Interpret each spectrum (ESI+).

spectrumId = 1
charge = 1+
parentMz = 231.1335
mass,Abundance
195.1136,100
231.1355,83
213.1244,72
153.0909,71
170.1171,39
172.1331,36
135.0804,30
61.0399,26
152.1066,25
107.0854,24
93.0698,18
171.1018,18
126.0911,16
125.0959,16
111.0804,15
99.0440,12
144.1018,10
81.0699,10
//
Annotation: Precursor loses 2 H2O to 195.1136. By mass alone: 172.1331 C9H18NO2+, 170.1171 C9H16NO2+, 153.0909 C9H13O2+, 152.1066 C9H14NO+, 135.0804 C9H11O+. Formula: undetermined. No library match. RT = 2.3 min

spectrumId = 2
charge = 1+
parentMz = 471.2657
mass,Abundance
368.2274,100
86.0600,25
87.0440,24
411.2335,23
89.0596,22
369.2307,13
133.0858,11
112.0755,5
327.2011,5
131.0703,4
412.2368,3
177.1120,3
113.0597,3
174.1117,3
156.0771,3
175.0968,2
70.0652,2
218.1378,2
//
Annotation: By mass alone: 133.0858 C6H13O3+, 112.0755 C6H10NO+, 89.0596 C4H9O2+, 87.0440 C4H7O2+, 86.0600 C4H8NO+. Formula: undetermined. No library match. RT = 2.5 min

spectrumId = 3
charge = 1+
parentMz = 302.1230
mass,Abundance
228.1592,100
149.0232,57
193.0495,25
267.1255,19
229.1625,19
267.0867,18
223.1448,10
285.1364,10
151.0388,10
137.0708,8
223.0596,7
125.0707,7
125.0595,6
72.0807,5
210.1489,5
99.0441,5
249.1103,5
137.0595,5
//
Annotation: Precursor loses H2O + NH3 to 267.0867. Likely formula C13H16O7 ([M+NH4]+, ion C13H20NO7+). Much of the strong signal is not assigned to this ion. RT = 2.5 min

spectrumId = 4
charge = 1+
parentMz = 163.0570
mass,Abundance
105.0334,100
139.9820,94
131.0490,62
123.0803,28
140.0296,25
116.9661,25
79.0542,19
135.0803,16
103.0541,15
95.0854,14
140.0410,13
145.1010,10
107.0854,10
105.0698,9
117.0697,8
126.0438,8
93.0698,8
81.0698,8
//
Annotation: By mass alone: 117.0697 C9H9+, 105.0698 C8H9+, 103.0541 C8H7+, 79.0542 C6H7+. Formula: undetermined. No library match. RT = 2.5 min

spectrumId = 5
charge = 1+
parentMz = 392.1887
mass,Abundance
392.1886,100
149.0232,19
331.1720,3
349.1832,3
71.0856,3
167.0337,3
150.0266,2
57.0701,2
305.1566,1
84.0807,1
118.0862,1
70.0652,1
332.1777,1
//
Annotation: Precursor loses HNCO to 349.1832. Best ion formula, uncertain: C15H31NNaO9+. This ion alone may not settle the call. (p = 0.67). RT = 2.6 min

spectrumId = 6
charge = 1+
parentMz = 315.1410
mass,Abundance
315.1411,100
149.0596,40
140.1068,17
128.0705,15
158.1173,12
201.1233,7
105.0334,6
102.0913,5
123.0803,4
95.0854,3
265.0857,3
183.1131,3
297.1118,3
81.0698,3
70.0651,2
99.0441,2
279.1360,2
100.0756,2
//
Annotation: Composition C13H24NaO7+; not identified further. This ion alone may not settle the call. RT = 2.9 min

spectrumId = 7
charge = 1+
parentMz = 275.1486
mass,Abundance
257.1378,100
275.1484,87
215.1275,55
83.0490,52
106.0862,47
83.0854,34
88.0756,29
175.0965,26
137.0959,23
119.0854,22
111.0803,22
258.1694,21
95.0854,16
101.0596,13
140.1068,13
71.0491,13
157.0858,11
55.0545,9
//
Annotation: Precursor loses H2O to 257.1378, C2H4O2 to 215.1275, C6H12O6 to 95.0854. Best ion formula, uncertain: C13H23O6+. (p = 0.79). RT = 2.9 min

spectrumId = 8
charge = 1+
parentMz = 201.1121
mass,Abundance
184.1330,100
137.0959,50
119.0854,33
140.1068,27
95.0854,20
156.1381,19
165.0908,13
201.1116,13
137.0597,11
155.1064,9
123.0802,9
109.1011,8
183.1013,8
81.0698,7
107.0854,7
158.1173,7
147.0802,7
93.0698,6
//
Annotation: Precursor loses 2 H2O to 165.0908, CH2O2 + H2O to 137.0959. Composition C10H17O4+; not identified further. May be an in-source fragment. Much of the strong signal is not assigned to this ion. RT = 3.0 min

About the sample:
Source given for the study: built environment
MS platform: Q Exactive
Extract: 50% ethanol
Method: C18 positive ESI Q Exactive Plus
Surface location: stair_handrail
Setting: teaching building
Material: metal surface swab
Data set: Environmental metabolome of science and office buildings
